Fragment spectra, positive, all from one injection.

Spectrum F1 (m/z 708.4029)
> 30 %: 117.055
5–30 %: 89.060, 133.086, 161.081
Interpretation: By mass alone: 161.081 C7H13O4+, 133.086 C6H13O3+, 117.055 C5H9O3+, 89.060 C4H9O2+. Retention 6.1 min.

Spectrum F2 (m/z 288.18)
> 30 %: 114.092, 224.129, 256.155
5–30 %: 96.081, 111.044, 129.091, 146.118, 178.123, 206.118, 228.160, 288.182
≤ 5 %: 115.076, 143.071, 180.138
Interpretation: By mass alone: 146.118 C7H16NO2+, 129.091 C7H13O2+, 114.092 C6H12NO+, 111.044 C6H7O2+, 96.081 C6H10N+. Retention 6.1 min.

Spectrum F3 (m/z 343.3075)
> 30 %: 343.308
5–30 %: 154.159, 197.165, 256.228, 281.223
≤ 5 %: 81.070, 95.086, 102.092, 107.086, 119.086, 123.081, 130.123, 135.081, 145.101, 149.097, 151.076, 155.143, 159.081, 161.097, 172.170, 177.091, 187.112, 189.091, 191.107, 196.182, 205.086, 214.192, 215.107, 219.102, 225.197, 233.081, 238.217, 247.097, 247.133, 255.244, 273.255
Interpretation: By mass alone: 172.170 C10H22NO+, 154.159 C10H20N+, 130.123 C7H16NO+, 123.081 C8H11O+, 119.086 C9H11+, 107.086 C8H11+, 102.092 C5H12NO+, 95.086 C7H11+, 81.070 C6H9+. Retention 6.1 min.

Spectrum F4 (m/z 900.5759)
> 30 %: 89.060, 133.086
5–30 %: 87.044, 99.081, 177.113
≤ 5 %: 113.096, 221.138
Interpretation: By mass alone: 133.086 C6H13O3+, 99.081 C6H11O+, 89.060 C4H9O2+, 87.044 C4H7O2+. Retention 6.1 min.

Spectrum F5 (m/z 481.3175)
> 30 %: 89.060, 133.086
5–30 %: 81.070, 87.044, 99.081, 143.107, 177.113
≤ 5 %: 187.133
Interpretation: By mass alone: 143.107 C8H15O2+, 133.086 C6H13O3+, 99.081 C6H11O+, 89.060 C4H9O2+, 87.044 C4H7O2+, 81.070 C6H9+. Retention 6.1 min.

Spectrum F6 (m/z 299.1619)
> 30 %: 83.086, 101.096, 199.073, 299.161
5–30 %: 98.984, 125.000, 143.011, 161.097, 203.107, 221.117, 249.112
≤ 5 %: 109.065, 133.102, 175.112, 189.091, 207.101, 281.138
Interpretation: By mass alone: 101.096 C6H13O+, 83.086 C6H11+. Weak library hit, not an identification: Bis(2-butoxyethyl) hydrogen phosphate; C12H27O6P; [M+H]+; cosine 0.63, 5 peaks. Retention 6.1 min.

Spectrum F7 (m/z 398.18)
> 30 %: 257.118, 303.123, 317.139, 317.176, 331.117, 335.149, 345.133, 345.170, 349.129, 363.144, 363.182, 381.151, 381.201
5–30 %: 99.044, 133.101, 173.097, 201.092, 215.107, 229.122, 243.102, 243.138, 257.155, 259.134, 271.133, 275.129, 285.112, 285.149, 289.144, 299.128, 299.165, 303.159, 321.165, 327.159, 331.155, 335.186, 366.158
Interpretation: By mass alone: 133.101 C10H13+, 99.044 C5H7O2+. Retention 6.2 min.

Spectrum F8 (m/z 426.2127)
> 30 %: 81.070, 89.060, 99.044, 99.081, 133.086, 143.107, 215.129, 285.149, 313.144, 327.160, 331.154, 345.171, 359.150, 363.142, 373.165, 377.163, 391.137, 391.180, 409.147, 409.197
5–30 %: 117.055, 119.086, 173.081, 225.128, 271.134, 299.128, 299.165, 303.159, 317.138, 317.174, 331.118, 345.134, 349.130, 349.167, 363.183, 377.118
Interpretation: By mass alone: 173.081 C8H13O4+, 143.107 C8H15O2+, 133.086 C6H13O3+, 119.086 C9H11+, 117.055 C5H9O3+, 99.081 C6H11O+, 99.044 C5H7O2+, 89.060 C4H9O2+, 81.070 C6H9+. Retention 6.2 min.

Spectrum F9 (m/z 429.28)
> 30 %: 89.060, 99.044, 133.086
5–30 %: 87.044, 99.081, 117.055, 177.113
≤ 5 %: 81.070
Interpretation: By mass alone: 133.086 C6H13O3+, 117.055 C5H9O3+, 99.081 C6H11O+, 99.044 C5H7O2+, 89.060 C4H9O2+, 87.044 C4H7O2+. Retention 6.2 min.

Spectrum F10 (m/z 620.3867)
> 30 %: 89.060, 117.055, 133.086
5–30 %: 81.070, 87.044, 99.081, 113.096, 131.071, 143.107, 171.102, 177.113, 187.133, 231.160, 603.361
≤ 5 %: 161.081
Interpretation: By mass alone: 171.102 C9H15O3+, 143.107 C8H15O2+, 133.086 C6H13O3+, 131.071 C6H11O3+, 117.055 C5H9O3+, 113.096 C7H13O+, 99.081 C6H11O+, 89.060 C4H9O2+, 87.044 C4H7O2+, 81.070 C6H9+. Retention 6.2 min.

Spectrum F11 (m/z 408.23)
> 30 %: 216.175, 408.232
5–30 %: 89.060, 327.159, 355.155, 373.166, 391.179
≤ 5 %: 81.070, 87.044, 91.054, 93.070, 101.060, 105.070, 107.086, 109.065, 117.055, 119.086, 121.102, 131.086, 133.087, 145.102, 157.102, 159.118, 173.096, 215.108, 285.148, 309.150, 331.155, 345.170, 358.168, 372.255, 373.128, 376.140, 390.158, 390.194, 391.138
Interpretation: By mass alone: 159.118 C12H15+, 157.102 C12H13+, 145.102 C11H13+, 133.087 C6H13O3+, 131.086 C10H11+, 121.102 C9H13+, 119.086 C9H11+, 117.055 C5H9O3+, 109.065 C7H9O+, 107.086 C8H11+, 105.070 C8H9+, 101.060 C5H9O2+, 93.070 C7H9+, 91.054 C7H7+, 89.060 C4H9O2+, 87.044 C4H7O2+, 81.070 C6H9+. Retention 6.2 min.

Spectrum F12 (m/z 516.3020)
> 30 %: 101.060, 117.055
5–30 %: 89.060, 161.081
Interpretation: By mass alone: 161.081 C7H13O4+, 117.055 C5H9O3+, 101.060 C5H9O2+, 89.060 C4H9O2+. Retention 6.2 min.

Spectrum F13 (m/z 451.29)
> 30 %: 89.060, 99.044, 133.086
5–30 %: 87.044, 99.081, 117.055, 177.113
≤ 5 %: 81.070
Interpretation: By mass alone: 133.086 C6H13O3+, 117.055 C5H9O3+, 99.081 C6H11O+, 99.044 C5H7O2+, 89.060 C4H9O2+, 87.044 C4H7O2+. Retention 6.3 min.

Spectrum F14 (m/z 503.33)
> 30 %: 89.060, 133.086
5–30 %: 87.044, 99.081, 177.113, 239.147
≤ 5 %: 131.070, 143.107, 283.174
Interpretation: By mass alone: 133.086 C6H13O3+, 99.081 C6H11O+, 89.060 C4H9O2+, 87.044 C4H7O2+. Retention 6.3 min.

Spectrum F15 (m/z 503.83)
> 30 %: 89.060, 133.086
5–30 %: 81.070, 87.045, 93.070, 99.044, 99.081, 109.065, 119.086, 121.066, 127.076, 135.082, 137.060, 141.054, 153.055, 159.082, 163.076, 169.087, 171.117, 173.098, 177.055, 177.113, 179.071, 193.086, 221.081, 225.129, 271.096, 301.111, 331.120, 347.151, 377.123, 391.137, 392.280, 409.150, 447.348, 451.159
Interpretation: By mass alone: 171.117 C13H15+, 153.055 C8H9O3+, 137.060 C8H9O2+, 133.086 C6H13O3+, 119.086 C9H11+, 109.065 C7H9O+, 99.081 C6H11O+, 99.044 C5H7O2+, 93.070 C7H9+, 89.060 C4H9O2+, 87.045 C4H7O2+, 81.070 C6H9+. Retention 6.3 min.

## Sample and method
Source given for the study: environmental samples
Instrument: Q Exactive
Extract: solid-phase extraction (PPL)
Material: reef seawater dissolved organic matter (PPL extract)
Setting: coral reef, Moorea
Study: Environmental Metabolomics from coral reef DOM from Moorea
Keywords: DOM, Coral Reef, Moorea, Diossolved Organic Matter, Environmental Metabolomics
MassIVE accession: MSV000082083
